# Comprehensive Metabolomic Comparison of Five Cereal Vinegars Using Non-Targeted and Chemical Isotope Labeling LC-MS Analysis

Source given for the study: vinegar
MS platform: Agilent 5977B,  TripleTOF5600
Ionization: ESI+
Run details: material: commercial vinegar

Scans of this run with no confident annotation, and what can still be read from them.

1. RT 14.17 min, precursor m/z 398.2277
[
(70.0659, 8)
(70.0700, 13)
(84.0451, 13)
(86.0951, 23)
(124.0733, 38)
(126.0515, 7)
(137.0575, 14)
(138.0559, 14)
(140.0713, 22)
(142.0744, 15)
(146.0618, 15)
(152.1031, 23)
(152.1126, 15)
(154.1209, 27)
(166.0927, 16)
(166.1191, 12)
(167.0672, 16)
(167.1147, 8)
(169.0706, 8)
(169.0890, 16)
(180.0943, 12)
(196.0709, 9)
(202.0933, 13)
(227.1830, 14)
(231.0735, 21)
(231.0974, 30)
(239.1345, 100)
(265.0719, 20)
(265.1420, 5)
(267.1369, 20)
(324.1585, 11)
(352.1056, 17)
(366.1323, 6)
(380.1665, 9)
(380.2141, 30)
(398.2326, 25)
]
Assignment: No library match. Formula: undetermined. By mass alone: 140.0713 C7H10NO2+, 138.0559 C7H8NO2+, 84.0451 C4H6NO+, 70.0659 C4H8N+.

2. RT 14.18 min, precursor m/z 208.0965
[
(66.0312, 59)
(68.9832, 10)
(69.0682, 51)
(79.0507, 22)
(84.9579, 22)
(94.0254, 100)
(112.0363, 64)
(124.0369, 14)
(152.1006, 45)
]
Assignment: Ion formula probably C11H14NO3+.

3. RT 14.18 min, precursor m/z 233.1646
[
(51.0246, 5)
(53.0404, 10)
(53.0458, 4)
(55.0544, 3)
(65.0446, 11)
(67.0560, 18)
(81.0347, 100) = C5H5O+
(81.0720, 22)
(91.0512, 10)
(128.0645, 8)
(161.1161, 11)
(177.1396, 12) = C11H17N2+
(233.1621, 29)
]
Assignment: Ion C14H21N2O+, likely [M+H]+ of C14H20N2O; structure open.
